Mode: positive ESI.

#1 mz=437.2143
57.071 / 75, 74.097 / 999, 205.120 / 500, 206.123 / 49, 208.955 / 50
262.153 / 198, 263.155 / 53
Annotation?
Fragments with one fitting formula: 74.097 C4H12N+. No formula scored well. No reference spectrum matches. RT 5.5 min.

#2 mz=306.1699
59.050 / 125 C3H7O+, 73.029 / 43 C3H5O2+, 74.097 / 145 C4H12N+, 95.086 / 67 C7H11+, 108.081 / 113 C7H10N+
121.101 / 53, 122.060 / 58 C7H8NO+, 137.120 / 219, 159.082 / 51 C11H11O+, 173.132 / 67 C13H17+
197.134 / 81 C15H17+, 215.142 / 258, 216.146 / 74, 217.159 / 114 C15H21O+ loss of C2H3NO3, 218.118 / 999 C13H16NO2+ loss of C4H8O2
218.155 / 52, 219.121 / 182, 246.149 / 226 C15H20NO2+ loss of C2H4O2, 261.146 / 59, 261.173 / 359 C16H23NO2+•
262.175 / 89, 306.170 / 160 precursor
What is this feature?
Best ion formula, uncertain: C17H24NO4+. RT 4.5 min.

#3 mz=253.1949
57.070 / 124 C4H9+, 71.050 / 73, 81.070 / 118 C6H9+, 93.070 / 88 C7H9+, 95.086 / 222 C7H11+
109.101 / 105 C8H13+, 131.085 / 131 C10H11+, 141.070 / 82 C11H9+, 143.085 / 95 C11H11+, 155.085 / 190 C12H11+ loss of C7H14
159.116 / 106 C12H15+ loss of C7H10, 169.101 / 195 C13H13+ loss of C6H12, 171.116 / 77 C13H15+ loss of C6H10, 173.132 / 207 C13H17+ loss of C6H8, 183.117 / 164 C14H15+ loss of C5H10
185.133 / 87 C14H17+ loss of C5H8, 195.117 / 113 C15H15+ loss of C4H10, 197.134 / 80 C15H17+ loss of C4H8, 210.141 / 76, 211.148 / 999 C16H19+ loss of C3H6
212.151 / 193, 253.195 / 546 precursor
What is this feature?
The ion is C19H25+. This scan alone may not settle the call. RT 5.7 min.

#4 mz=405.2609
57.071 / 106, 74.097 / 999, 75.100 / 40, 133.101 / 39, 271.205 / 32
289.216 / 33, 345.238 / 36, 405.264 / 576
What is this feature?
Best ion formula, uncertain: C22H38NaO5+. Another ion of the same compound would help confirm this. Much of the strong signal is not assigned to this ion. RT 6.9 min.

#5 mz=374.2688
54.983 / 54, 57.071 / 62 C4H9+, 71.050 / 79 C4H7O+, 74.097 / 999 C4H12N+, 95.086 / 76 C7H11+
107.086 / 83 C8H11+, 109.101 / 66 C8H13+, 121.102 / 73, 131.085 / 66 C10H11+, 135.080 / 73 C9H11O+
145.101 / 63 C11H13+, 183.118 / 79 C14H15+, 199.147 / 57, 201.163 / 172 C15H21+, 213.128 / 72 C15H17O+
253.196 / 88 C19H25+, 269.188 / 127, 271.204 / 102, 303.334 / 110
Which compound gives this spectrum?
Best ion formula, uncertain: C23H36NO3+. RT 6.7 min.

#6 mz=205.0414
88.022 / 52, 113.964 / 48, 116.053 / 74, 119.086 / 44, 121.101 / 53
123.080 / 35, 141.070 / 330 C11H9+ loss of CHClO, 142.076 / 103, 147.117 / 54, 149.024 / 47
149.059 / 60, 149.095 / 40, 163.075 / 37, 169.065 / 171 C12H9O+ loss of HCl, 170.072 / 999 C12H10O+•
171.076 / 144, 174.985 / 43, 177.045 / 37, 178.039 / 40, 184.969 / 234
196.049 / 35, 205.041 / 146 precursor
Best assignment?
Ion C12H10ClO+, likely [M+H]+ of C12H9ClO; structure open. RT 6.2 min.
Possible structures for C12H9ClO [M+H]+ (probability): 0.14 2-(3-chloroprop-1-ynyl)-7-methyl-1-benzofuran, Cc1cccc2cc(C#CCCl)oc12; 0.12 2-chloro-4-phenylphenol, Oc1ccc(-c2ccccc2)cc1Cl; 0.06 Oc1ccc(-c2ccc(Cl)cc2)cc1; 0.68 none of these

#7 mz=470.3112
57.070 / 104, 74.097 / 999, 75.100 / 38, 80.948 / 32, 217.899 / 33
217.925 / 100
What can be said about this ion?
Fragments with one fitting formula: 74.097 C4H12N+. Formula candidates: C25H44NO7+ 0.23. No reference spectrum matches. RT 5.7 min.

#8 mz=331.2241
74.097 / 227, 81.070 / 106 C6H9+, 95.086 / 128 C7H11+, 107.085 / 159 C8H11+, 109.101 / 149 C8H13+
121.101 / 111, 123.117 / 150 C9H15+, 131.085 / 98 C10H11+, 133.101 / 95, 147.117 / 115 C11H15+
159.116 / 141 C12H15+, 163.111 / 103, 197.132 / 139, 211.148 / 98 C16H19+, 215.142 / 97
253.194 / 140, 255.174 / 86, 271.169 / 95, 271.204 / 233 C17H28NaO+ loss of C2H4O2, 273.184 / 123 C16H26NaO2+ loss of C3H6O
303.339 / 90, 331.226 / 999 precursor
What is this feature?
Ion C19H32NaO3+, likely [M+Na]+ of C19H32O3; structure open. Another ion of the same compound would help confirm this. RT 6.7 min.

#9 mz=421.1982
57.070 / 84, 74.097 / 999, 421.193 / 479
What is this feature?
The ion is C21H34KO6+. Another ion of the same compound would help confirm this. Much of the strong signal is not assigned to this ion. RT 6.8 min.

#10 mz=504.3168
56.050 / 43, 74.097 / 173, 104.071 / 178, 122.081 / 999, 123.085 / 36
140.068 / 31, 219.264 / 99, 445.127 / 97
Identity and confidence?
Fragments with one fitting formula: 122.081 C4H12NO3+, 104.071 C4H10NO2+, 74.097 C4H12N+. Formula candidates: C25H46NO9+ 0.46; C26H50NO4S2+ 0.19. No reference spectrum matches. RT 6.8 min.

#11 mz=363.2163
74.097 / 999, 95.086 / 179 C7H11+, 105.070 / 140 C8H9+, 107.086 / 217 C8H11+, 121.101 / 155
135.117 / 166 C10H15+, 145.101 / 229 C11H13+, 147.117 / 503 C11H15+, 159.117 / 270 C12H15+, 171.116 / 188 C13H15+
181.086 / 260 C10H13O3+, 189.127 / 334 C13H17O+, 225.163 / 237, 227.179 / 311 C17H23+, 243.174 / 589 C17H23O+
245.190 / 687 C17H25O+, 246.192 / 140, 269.189 / 404 C19H25O+ loss of C2H6O4, 285.184 / 218, 287.200 / 563 C19H27O2+ loss of C2H4O3
303.194 / 183, 329.211 / 204
What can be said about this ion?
Ion C21H31O5+, likely [M+H]+ of C21H30O5; structure open. RT 6.5 min.
Possible structures for C21H30O5 [M+H]+ (probability): 0.08 CC(=O)OC1CCC2(C)C(CCC3C4CCC(=O)OC4(C)CC(=O)C32)C1; 0.04 COC(=O)C12CCC3C4(C)CCCC(C)C4CC4OC(=O)CC1C43CO2; 0.04 CC(=O)OC1CCC2(C)C(CCC3(C)C(=O)C4(C)OC(=O)CC342)C1(C)C; 0.84 none of these

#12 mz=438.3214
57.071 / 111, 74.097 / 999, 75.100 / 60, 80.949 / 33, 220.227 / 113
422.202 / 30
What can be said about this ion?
Formula candidates: C25H44NO5+ 0.64. If C25H44NO5+: peaks explained: 74.097 C4H12N+, 57.071 C4H9+. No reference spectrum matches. RT 6.6 min.

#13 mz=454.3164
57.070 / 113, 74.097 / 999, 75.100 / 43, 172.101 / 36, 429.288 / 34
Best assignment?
Fragments with one fitting formula: 74.097 C4H12N+. Formula candidates: C25H44NO6+ 0.44. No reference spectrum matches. RT 4.8 min.

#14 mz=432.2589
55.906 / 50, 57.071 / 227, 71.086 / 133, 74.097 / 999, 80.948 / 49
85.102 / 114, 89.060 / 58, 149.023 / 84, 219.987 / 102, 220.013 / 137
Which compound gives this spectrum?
Fragments with one fitting formula: 89.060 C4H9O2+, 74.097 C4H12N+, 71.086 C5H11+. No formula scored well. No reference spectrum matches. RT 6.8 min.

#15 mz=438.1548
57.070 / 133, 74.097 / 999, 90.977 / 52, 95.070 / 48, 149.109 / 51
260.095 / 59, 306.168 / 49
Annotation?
Fragments with one fitting formula: 74.097 C4H12N+, 57.070 C4H9+. No formula scored well. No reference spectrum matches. RT 4.2 min.

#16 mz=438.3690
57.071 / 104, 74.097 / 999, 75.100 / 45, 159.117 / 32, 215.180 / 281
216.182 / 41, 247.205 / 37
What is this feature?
Formula candidates: C25H48N3O3+ 0.74. Top candidate: [M+H]+ of C25H47N3O3. If C25H48N3O3+: main product ions: 215.180 C16H23+, 74.097 C4H12N+, 57.071 C4H9+. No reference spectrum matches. RT 6.2 min.

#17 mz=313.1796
57.071 / 118 C4H9+, 74.097 / 826, 81.070 / 160 C6H9+, 95.086 / 110 C7H11+, 107.085 / 129 C8H11+
131.085 / 132 C10H11+, 145.101 / 116 C11H13+, 147.080 / 247 C10H11O+, 159.080 / 140 C11H11O+, 185.096 / 105 C13H13O+
187.075 / 190 C12H11O2+, 187.111 / 252 C13H15O+, 197.132 / 155 C15H17+, 199.112 / 231 C14H15O+, 211.148 / 113 C16H19+
239.179 / 235 C18H23+ loss of C2H2O3, 241.158 / 131 C17H21O+ loss of C3H4O2, 252.150 / 602 C18H20O+•, 253.155 / 216, 267.174 / 255 C19H23O+ loss of CH2O2
285.185 / 197 C19H25O2+ loss of CO, 313.179 / 999 precursor
What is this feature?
The ion is C20H25O3+. RT 6.5 min.
Possible structures (probability): 0.14 trenbolone acetate, CC(=O)OC1CCC2C3CCC4=CC(=O)CCC4=C3C=CC12C as [M+H]+; 0.04 CC1(C(=O)O)CCCC2(C)C1CCC1(C=O)c3occc3CCC12 as [M+H-H2O]+; 0.82 none of these

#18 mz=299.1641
57.070 / 119 C4H9+, 69.070 / 118 C5H9+, 74.097 / 999, 81.070 / 178 C6H9+, 95.086 / 148 C7H11+
107.086 / 131 C8H11+, 109.101 / 160 C8H13+, 133.101 / 144, 155.085 / 987 C12H11+, 156.088 / 160
159.080 / 130 C11H11O+, 159.116 / 167 C12H15+, 173.095 / 110 C12H13O+, 187.111 / 156, 197.132 / 130 C15H17+
211.149 / 333 C16H19+ loss of C3H4O3, 218.279 / 191, 253.158 / 458, 253.194 / 324, 254.162 / 130
255.173 / 112, 299.163 / 320 precursor
Identity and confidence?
The ion is C19H23O3+. RT 6.0 min.

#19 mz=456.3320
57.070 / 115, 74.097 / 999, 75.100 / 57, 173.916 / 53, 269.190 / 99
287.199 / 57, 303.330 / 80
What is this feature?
Fragments with one fitting formula: 74.097 C4H12N+. Formula candidates: C25H46NO6+ 0.26. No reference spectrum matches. RT 4.9 min.

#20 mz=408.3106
57.071 / 83 C4H9+, 74.097 / 999, 75.100 / 47, 82.027 / 44, 219.129 / 56
269.189 / 50, 351.192 / 115
What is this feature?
The ion is C24H42NO4+. This scan alone may not settle the call. RT 6.8 min.

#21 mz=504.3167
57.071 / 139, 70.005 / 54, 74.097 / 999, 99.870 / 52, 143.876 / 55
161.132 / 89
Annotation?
Fragments with one fitting formula: 161.132 C12H17+, 74.097 C4H12N+. Formula candidates: C25H46NO9+ 0.45. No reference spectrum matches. RT 4.6 min.

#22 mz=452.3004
57.070 / 102 C4H9+, 74.097 / 999, 75.100 / 72, 107.085 / 37, 135.117 / 34
218.240 / 148, 293.136 / 34, 303.325 / 39
Identity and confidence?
Best ion formula, uncertain: C25H42NO6+. This scan alone may not settle the call. RT 7.0 min.

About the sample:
Source given for the study: environmental samples
Mass spectrometer: Q Exactive HF
Preparation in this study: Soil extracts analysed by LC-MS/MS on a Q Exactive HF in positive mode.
Sample: setting: forest; material: forest soil; method: positive mode LC-MS/MS, Q Exactive HF
Project: Tuebingen Forest Soil Meta-Metabolome
Accession: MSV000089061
